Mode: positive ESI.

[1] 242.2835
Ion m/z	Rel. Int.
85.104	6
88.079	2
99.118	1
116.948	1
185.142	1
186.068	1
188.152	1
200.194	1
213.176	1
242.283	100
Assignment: Composition C16H36N+; not identified further. Observed at 6.5 min.

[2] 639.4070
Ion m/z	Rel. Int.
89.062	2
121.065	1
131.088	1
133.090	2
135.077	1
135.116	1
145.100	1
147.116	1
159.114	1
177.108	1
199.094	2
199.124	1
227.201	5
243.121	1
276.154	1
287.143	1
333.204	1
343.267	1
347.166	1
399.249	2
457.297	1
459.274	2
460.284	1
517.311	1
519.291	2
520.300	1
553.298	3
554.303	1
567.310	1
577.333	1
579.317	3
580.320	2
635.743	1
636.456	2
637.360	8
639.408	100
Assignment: Best ion formula, uncertain: C33H60NaO10+. A better scan would help confirm this. Observed at 6.4 min.

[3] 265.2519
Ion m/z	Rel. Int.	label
79.059	3
81.070	7	C6H9+
83.086	9	C6H11+
84.090	3
85.063	4
85.100	6
93.071	5
95.085	12	C7H11+
97.065	3	C6H9O+
97.097	6
98.104	3
99.121	3
107.086	12	C8H11+
109.102	6	C8H13+
111.079	5
111.115	4
113.096	4	C7H13O+
121.101	13	C9H13+
123.116	10	C9H15+
125.096	8	C8H13O+
135.119	10
137.135	3
149.131	6	C11H17+
151.144	7
163.146	12
165.164	3	C12H21+
171.178	3
177.163	8	C13H21+ loss of C5H12O
179.098	3
189.157	3
191.183	3
192.181	4
205.197	3
247.242	37	C18H31+ loss of H2O
248.245	3
265.251	100	C18H33O+ precursor
Assignment: Likely the lipid FA 18:1 (C18H34O2, [M+H-H2O]+). Observed at 6.5 min.

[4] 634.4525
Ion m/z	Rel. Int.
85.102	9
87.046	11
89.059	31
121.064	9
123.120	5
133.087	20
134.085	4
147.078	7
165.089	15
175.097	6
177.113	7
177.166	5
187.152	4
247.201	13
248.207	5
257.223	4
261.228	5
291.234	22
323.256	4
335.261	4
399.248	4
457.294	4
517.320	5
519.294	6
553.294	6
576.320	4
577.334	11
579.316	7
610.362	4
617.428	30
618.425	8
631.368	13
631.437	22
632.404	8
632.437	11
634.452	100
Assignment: Composition C33H64NO10+; not identified further. A better scan would help confirm this. Observed at 6.5 min.

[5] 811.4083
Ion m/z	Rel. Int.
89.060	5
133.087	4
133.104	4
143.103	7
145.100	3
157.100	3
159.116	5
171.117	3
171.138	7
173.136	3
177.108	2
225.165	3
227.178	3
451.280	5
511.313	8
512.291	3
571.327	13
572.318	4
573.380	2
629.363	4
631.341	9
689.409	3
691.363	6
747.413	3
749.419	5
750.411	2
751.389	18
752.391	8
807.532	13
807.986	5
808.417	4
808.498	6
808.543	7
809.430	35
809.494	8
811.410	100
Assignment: Best ion formula, uncertain: C39H64NaO16+. A better scan would help confirm this. Observed at 6.5 min.

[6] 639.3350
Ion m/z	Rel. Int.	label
119.088	2
123.117	3	C9H15+
125.070	2
133.087	8
147.115	2
173.127	3
175.144	2
177.116	3
199.168	2	C12H23O2+
213.162	2
227.198	6
242.287	2
253.215	4	C16H29O2+
257.228	8	C19H29+
317.249	2	C21H33O2+
339.219	3
357.232	2
399.251	9	C23H36NaO4+
400.259	3	C23H37NaO4+•
458.302	3
459.273	11	C25H40NaO6+
460.268	3	C23H40O9+•
517.308	6
519.296	15	C29H43O8+
520.292	6
577.331	5	C30H50NaO9+ loss of CH2O3
578.339	4	C30H51NaO9+•
579.313	23	C29H48NaO10+ loss of C2H4O2
580.311	8
581.326	5	C29H50NaO10+ loss of C2H2O2
592.367	2
592.395	2
592.883	2
636.379	3
637.362	19
639.336	100	C31H52NaO12+ precursor
Assignment: Best ion formula, uncertain: C31H52NaO12+. A better scan would help confirm this. Observed at 6.5 min.

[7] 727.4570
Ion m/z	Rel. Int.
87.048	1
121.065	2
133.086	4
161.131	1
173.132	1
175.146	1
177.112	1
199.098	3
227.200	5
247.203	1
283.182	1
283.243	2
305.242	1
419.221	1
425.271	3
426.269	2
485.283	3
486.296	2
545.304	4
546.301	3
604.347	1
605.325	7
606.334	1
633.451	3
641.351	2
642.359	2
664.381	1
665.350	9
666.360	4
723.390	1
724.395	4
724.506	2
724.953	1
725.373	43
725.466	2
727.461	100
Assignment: Best ion formula, uncertain: C37H68NaO12+. Another ion of the same compound would help confirm this. Observed at 6.4 min.

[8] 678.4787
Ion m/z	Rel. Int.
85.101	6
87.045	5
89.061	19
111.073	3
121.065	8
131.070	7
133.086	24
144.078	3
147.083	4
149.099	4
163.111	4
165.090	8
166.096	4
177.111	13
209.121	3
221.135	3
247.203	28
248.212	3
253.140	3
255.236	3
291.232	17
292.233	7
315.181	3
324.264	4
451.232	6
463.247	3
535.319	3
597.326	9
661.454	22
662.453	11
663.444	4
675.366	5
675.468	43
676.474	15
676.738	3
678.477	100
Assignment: Composition C35H68NO11+; not identified further. A better scan would help confirm this. Observed at 6.4 min.

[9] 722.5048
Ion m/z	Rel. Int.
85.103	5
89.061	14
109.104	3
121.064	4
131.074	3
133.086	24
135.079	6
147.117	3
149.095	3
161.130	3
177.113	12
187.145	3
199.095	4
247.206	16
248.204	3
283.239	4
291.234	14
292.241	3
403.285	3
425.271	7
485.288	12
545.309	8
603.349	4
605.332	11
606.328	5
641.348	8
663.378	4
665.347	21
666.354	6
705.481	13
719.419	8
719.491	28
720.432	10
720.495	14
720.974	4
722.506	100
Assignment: Best ion formula, uncertain: C37H72NO12+. Observed at 6.4 min.

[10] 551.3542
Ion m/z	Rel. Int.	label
85.106	1
89.060	2
102.068	1
121.065	1	C8H9O+
121.098	1
133.088	2
144.075	1
155.097	1
161.127	1
177.111	1
189.166	1
199.094	1	C8H16NaO4+
221.137	1
227.199	5	C14H27O2+
231.212	3	C17H27+
232.214	1
265.164	1	C12H25O6+
287.147	1
291.231	1	C19H31O2+
292.238	1
313.216	1
373.234	2	C21H34NaO4+
433.256	3	C23H38NaO6+
434.257	1
451.230	1	C22H36NaO8+
465.242	4	C23H38NaO8+ loss of C6H14
466.252	1	C23H39NaO8+•
467.252	1
471.291	1	C23H44NaO8+ loss of C6H8
480.267	1	C24H41NaO8+•
491.293	1
493.279	7	C25H42NaO8+ loss of C4H10
494.285	2
504.328	1
549.312	1
551.356	100	C29H52NaO8+ precursor
Assignment: Ion C29H52NaO8+, likely [M+Na]+ of C29H52O8; structure open. Another ion of the same compound would help confirm this. Observed at 6.5 min.

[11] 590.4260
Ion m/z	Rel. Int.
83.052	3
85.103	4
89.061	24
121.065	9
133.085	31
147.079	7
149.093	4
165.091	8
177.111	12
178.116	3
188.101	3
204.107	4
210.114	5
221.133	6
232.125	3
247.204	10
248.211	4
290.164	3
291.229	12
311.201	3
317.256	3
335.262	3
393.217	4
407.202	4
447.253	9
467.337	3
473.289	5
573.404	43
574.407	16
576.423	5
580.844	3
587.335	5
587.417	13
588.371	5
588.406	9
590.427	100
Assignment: Composition C31H60NO9+; not identified further. A better scan would help confirm this. Observed at 6.5 min.

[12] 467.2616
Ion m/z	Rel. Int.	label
89.061	3
95.085	3	C7H11+
103.074	1
105.064	1
115.084	1
121.101	2	C9H13+
123.118	4
127.111	1
133.086	9
134.088	1
139.074	1
149.133	3	C11H17+
161.130	1
163.145	1
175.091	2
177.119	3
205.195	5	C15H25+
210.135	2
227.201	37	C14H27O2+
228.208	6
231.213	1
245.218	1
251.149	1
287.196	5	C17H28NaO2+
331.249	1
347.218	9	C19H32NaO4+
373.715	1
396.232	1
405.254	2
407.241	19
408.248	4
409.289	1
451.940	1
464.298	4
465.285	10
467.261	100	C23H40NaO8+ precursor
Assignment: Ion C23H40NaO8+, likely [M+Na]+ of C23H40O8; structure open. Observed at 6.4 min.

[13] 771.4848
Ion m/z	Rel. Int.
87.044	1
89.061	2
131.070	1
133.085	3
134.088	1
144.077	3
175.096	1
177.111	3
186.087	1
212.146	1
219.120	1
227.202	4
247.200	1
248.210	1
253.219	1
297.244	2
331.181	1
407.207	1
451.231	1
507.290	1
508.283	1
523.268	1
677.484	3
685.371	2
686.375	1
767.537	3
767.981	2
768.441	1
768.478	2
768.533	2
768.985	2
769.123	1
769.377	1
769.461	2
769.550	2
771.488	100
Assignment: Best ion formula, uncertain: C39H72NaO13+. A better scan would help confirm this. Observed at 6.4 min.

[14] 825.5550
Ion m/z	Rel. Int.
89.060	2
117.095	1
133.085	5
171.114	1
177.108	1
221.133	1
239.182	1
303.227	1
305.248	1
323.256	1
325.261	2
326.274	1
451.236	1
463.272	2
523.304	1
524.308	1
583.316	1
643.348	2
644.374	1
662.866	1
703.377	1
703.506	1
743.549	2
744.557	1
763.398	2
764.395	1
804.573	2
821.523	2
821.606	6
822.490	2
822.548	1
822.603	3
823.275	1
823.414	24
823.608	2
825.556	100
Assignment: Best ion formula, uncertain: C40H82NaO15+. Another ion of the same compound would help confirm this. Observed at 6.6 min.

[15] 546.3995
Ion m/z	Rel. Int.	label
85.101	11	C6H13+
89.060	37
95.087	6
121.066	11
121.100	5
131.069	5
133.086	31
135.116	8	C10H15+
137.138	5
147.081	9	C10H11O+
147.115	10
161.133	5	C12H17+
165.088	12
177.113	24
215.089	5
231.208	14
247.202	19
291.228	17
311.199	6
335.255	6
351.253	8
363.169	5
403.227	22
404.233	6
411.276	10
469.306	6
471.296	16
472.295	6
504.331	5
529.373	74	C29H53O8+ loss of NH3
530.378	24
531.377	5
543.322	10
543.376	7
544.336	6
546.400	100	C29H56NO8+ precursor
Assignment: Tentatively CCCCCCCCCc1ccc(OCCOCCOCCOCCOCCOCCOCCO)cc1 or a related isomer (C29H52O8, [M+NH4]+). Observed at 6.5 min.
Structure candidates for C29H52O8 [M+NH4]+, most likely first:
  CCCCCCC(C)(C)c1ccc(OCCOCCOCCOCCOCCOCCOCCO)cc1 (21%)
  CCCCCCCCCc1ccc(OCCOCCOCCOCCOCCOCCOCCO)cc1 (12%)
  other (67%)

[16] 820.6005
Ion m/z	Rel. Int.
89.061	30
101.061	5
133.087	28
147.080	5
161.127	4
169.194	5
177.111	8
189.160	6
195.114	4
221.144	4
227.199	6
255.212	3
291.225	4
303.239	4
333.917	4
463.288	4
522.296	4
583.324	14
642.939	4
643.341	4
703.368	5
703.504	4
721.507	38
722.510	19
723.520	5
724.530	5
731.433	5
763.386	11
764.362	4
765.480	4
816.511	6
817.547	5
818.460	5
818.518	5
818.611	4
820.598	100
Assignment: Best ion formula, uncertain: C40H86NO15+. A better scan would help confirm this. Observed at 6.6 min.

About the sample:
Source: Homo sapiens
Mass spectrometer: maXis
Study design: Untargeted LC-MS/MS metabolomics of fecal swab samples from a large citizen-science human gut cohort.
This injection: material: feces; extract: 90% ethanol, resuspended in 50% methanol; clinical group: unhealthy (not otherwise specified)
Dataset: AmericanGut3K dataset
Tags: Fecal
